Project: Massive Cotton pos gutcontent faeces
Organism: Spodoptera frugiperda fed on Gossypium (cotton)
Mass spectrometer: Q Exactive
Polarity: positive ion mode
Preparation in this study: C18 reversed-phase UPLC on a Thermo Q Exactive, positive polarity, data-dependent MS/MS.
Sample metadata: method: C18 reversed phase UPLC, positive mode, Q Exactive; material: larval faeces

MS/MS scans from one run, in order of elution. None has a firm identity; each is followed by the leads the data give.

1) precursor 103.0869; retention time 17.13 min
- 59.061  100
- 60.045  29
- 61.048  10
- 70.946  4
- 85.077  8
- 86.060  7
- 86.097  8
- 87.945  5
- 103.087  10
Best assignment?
Fragments: 60.045 C2H6NO+, 59.061 C2H7N2+. C4H11N2O+; most likely C4H10N2O as [M+H]+. No structure assigned.
Ranked candidates for C4H10N2O [M+H]+: 0.09 2,5-dimethyl-1,3,4-oxadiazolidine, CC1NNC(C)O1; 0.03 3,5-dimethyl-1,2,4-oxadiazolidine, CC1NOC(C)N1; 0.88 something else

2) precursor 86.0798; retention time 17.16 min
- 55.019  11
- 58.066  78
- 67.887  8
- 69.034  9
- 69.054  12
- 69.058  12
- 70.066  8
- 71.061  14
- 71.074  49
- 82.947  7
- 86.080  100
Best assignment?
Precursor loses NH3 to 69.054.

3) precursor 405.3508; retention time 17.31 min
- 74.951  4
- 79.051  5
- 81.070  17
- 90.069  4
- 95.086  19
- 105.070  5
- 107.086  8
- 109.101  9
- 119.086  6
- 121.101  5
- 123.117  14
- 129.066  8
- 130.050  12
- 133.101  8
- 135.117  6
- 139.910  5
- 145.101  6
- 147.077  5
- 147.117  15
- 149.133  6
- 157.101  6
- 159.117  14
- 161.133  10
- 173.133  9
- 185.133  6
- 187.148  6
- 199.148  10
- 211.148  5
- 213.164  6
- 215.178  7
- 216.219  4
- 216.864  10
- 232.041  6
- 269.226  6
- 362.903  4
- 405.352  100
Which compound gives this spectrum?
Ion formula probably C28H46Na+. This ion alone may not settle the call.

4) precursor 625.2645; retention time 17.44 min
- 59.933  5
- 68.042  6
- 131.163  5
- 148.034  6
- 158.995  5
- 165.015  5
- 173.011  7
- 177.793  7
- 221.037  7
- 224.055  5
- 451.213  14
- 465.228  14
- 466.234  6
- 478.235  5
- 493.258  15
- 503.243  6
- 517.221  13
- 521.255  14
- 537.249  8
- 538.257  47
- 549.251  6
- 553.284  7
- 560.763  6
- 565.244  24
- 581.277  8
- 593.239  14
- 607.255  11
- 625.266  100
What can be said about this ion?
Precursor loses H2O to 607.255, CO2 to 581.277, C2H4O2 to 565.244. Peaks explained: 607.255 C35H35N4O6+, 565.244 C33H33N4O5+, 465.228 C28H33O6+. Ion formula probably C35H37N4O7+.

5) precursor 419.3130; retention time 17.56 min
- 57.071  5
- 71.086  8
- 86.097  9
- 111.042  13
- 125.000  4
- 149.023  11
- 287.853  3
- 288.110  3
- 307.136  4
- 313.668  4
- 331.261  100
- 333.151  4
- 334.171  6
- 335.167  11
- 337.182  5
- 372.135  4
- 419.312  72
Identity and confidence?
Peaks explained: 331.261 C20H36NaO2+, 111.042 C4H8NaO2+, 71.086 C5H11+, 57.071 C4H9+. C24H44NaO4+; most likely C24H44O4 as [M+Na]+. No structure assigned. Likely class: Fatty Acyls.

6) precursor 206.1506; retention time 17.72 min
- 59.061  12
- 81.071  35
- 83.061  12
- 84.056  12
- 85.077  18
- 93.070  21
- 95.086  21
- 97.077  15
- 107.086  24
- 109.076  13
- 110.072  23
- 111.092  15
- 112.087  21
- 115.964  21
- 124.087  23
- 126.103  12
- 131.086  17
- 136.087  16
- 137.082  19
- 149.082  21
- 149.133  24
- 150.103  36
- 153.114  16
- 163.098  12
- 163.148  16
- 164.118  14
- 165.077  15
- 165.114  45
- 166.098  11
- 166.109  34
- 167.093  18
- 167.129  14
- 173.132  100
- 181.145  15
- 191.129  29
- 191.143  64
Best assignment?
By mass alone: 136.087 C7H10N3+, 95.086 C7H11+, 85.077 C4H9N2+, 81.071 C6H9+, 59.061 C2H7N2+.

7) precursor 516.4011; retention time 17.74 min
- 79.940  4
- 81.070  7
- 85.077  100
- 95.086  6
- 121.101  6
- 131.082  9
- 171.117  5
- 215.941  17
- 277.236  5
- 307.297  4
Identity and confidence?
By mass alone: 171.117 C13H15+, 131.082 C5H11N2O2+, 121.101 C9H13+, 95.086 C7H11+, 85.077 C4H9N2+, 81.070 C6H9+. Tentative formulas, best first: C27H54N3O6+, score 0.35.

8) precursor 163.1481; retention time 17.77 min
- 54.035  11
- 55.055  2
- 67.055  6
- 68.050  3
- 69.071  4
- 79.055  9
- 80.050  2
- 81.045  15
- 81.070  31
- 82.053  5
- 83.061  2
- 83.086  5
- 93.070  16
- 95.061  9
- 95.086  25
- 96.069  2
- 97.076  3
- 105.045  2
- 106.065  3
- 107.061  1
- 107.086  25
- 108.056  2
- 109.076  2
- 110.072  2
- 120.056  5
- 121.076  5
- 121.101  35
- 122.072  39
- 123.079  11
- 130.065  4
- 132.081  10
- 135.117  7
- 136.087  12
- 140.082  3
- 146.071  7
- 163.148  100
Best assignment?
Precursor loses C2H4 to 135.117, C3H6 to 121.101, C4H8 to 107.086, C5H8 to 95.086. Ion formula C12H19+; adduct and structure open. May be an in-source fragment.

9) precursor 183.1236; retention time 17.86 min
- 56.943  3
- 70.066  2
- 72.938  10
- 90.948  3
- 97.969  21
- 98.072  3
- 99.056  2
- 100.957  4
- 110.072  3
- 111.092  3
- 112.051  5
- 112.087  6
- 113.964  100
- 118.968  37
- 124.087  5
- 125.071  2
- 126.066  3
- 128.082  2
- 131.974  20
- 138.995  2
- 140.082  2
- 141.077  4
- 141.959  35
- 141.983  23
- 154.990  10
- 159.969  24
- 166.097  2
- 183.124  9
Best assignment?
Ion formula probably C8H15N4O+. This ion alone may not settle the call. Much of the strong signal is not assigned to this ion.

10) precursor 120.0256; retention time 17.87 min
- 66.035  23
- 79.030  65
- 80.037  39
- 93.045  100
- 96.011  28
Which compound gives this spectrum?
Unassigned.

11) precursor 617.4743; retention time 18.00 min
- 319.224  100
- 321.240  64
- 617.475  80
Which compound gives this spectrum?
Main product ions: 321.240 C18H34NaO3+, 319.224 C18H32NaO3+. Ion formula probably C36H66NaO6+.

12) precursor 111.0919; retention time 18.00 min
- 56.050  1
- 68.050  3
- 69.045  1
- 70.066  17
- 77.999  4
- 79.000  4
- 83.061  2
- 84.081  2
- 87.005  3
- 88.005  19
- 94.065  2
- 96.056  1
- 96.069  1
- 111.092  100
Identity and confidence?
Precursor loses HCN to 84.081. Assigned ions: 94.065 C6H8N+, 84.081 C5H10N+, 83.061 C4H7N2+, 70.066 C4H8N+, 69.045 C3H5N2+, 68.050 C4H6N+. Ion formula C6H11N2+; adduct and structure open.

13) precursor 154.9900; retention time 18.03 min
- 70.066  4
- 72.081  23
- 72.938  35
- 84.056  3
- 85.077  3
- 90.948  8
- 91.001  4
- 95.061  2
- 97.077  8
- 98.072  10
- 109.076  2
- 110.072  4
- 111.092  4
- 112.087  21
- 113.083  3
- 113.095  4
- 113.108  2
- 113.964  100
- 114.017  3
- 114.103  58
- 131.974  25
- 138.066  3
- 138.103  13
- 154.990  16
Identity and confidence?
Likely iron adduct ion: FeC4H7N2O+. A better scan would help confirm this.

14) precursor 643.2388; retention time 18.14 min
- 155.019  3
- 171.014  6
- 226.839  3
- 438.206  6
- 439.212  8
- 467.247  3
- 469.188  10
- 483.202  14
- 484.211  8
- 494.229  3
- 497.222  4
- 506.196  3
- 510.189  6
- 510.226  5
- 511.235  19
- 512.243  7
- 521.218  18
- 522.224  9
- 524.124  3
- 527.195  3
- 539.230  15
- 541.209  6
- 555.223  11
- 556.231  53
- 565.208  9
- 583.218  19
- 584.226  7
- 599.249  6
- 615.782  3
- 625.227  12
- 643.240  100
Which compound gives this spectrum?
Precursor loses CO2 to 599.249, C2H4O2 to 583.218. Fragments: 583.218 C32H31N4O7+, 521.218 C30H33O8+, 483.202 C27H31O8+. Ion formula probably C34H35N4O9+.

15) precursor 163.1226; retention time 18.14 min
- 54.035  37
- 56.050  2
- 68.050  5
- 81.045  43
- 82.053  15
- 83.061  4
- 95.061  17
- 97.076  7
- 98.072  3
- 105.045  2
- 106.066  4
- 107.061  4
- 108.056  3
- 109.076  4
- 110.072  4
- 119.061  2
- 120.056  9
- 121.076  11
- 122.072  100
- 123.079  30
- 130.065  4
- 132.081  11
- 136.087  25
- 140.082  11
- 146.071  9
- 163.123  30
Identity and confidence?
Precursor loses CH5N to 132.081, C3H6 to 121.076, C5H8 to 95.061. Fragments: 95.061 C5H7N2+, 81.045 C4H5N2+, 54.035 C3H4N+. Ion formula probably C10H15N2+.

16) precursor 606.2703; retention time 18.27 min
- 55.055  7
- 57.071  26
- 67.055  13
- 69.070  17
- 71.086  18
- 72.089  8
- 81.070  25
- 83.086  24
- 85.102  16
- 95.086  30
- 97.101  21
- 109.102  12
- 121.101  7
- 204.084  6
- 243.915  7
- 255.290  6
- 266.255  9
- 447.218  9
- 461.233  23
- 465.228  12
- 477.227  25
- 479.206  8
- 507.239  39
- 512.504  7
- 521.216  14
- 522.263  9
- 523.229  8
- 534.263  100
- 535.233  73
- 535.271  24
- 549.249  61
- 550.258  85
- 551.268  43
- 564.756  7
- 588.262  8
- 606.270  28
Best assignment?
Tentative formulas, best first: C34H40NO9+, score 0.76. If C34H40NO9+: peaks explained: 549.249 C32H37O8+, 535.233 C31H35O8+, 507.239 C30H35O7+, 95.086 C7H11+, 81.070 C6H9+, 57.071 C4H9+.
